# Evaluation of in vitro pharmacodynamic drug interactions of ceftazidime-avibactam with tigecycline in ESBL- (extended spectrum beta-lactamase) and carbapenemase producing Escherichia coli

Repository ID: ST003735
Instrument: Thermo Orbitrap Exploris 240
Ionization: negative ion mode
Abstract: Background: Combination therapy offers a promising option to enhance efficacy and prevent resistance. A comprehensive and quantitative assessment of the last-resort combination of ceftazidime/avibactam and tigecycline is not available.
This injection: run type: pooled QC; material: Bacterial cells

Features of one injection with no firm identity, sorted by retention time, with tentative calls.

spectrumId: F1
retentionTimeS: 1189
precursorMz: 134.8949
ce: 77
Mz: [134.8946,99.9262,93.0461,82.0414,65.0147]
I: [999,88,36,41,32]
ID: Reads as inorganic or metal-containing ion. This scan alone may not settle the call. The spectrum may be mixed.

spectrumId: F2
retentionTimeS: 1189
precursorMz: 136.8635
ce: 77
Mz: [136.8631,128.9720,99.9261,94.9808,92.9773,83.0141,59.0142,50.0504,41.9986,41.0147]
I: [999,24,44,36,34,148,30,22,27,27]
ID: Reads as inorganic or metal-containing ion. This scan alone may not settle the call. The spectrum may be mixed.

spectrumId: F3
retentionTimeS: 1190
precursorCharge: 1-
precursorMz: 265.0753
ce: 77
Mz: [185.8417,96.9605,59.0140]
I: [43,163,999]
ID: Ion C10H17O6S-, likely [M-H]- of C10H18O6S; structure open.
Annotated peaks: 96.9605: HO4S-; 59.0140: C2H3O2-

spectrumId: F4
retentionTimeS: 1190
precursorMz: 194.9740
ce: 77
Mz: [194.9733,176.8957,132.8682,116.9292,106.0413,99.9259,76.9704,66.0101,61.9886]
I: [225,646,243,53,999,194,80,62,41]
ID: Reads as inorganic or metal-containing ion. The spectrum may be mixed.

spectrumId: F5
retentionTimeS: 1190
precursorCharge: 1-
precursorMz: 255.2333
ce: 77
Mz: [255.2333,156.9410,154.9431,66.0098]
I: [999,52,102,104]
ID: Ion formula probably C16H31O2-.

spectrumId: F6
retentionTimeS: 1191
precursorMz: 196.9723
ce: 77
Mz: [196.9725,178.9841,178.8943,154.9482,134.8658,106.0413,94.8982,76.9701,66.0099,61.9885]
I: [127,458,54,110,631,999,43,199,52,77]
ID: Reads as inorganic or metal-containing ion. The spectrum may be mixed.

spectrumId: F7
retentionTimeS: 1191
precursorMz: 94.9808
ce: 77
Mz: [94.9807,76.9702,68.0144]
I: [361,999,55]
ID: Composition CH3O3S-; not identified further. This scan alone may not settle the call.
Annotated peaks: 94.9807: CH3O3S- precursor; 76.9702: CHO2S- (H2O lost)
Structure candidates for CH4O3S [M-H]-, most likely first: Methanesulfonic acid, CS(=O)(=O)O (22%); C=S(=O)(O)O (5%); none of these (73%)

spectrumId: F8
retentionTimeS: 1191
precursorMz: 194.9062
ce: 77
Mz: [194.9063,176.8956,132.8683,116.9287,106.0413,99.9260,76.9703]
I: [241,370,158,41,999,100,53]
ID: Reads as inorganic or metal-containing ion. The spectrum may be mixed.

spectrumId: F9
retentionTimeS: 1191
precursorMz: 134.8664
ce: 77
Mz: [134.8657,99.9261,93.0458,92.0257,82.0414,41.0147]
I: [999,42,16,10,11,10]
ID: Unassigned. The spectrum may be mixed.

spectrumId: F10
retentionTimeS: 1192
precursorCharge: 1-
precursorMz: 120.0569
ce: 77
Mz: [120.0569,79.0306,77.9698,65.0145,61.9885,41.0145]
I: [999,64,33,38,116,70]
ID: Composition C6H6N3-; not identified further.
Annotated peaks: 120.0569: C6H6N3- precursor; 79.0306: C4H3N2- (C2H3N lost); 65.0145: C3HN2- (C3H5N lost)

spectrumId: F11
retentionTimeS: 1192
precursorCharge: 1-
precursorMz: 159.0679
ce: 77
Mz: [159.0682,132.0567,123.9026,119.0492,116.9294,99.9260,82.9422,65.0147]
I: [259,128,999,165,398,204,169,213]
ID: Composition C8H7N4-; not identified further. This scan alone may not settle the call. Some main peaks are unassigned, so the spectrum may be mixed.

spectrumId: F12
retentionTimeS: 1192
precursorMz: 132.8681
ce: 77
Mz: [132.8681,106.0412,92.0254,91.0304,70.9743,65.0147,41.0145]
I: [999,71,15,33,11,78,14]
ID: No confident match or formula.

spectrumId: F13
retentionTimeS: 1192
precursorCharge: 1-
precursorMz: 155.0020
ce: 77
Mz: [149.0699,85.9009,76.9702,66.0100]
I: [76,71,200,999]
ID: Ion formula probably C3H7O5S-. This scan alone may not settle the call. Some main peaks are unassigned, so the spectrum may be mixed.

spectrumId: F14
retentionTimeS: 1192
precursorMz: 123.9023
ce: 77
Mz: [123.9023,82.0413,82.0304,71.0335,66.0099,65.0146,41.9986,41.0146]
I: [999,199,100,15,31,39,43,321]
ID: No annotation.

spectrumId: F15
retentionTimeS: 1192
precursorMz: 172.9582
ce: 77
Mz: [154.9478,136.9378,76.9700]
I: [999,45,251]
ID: Reads as inorganic or metal-containing ion. This scan alone may not settle the call.
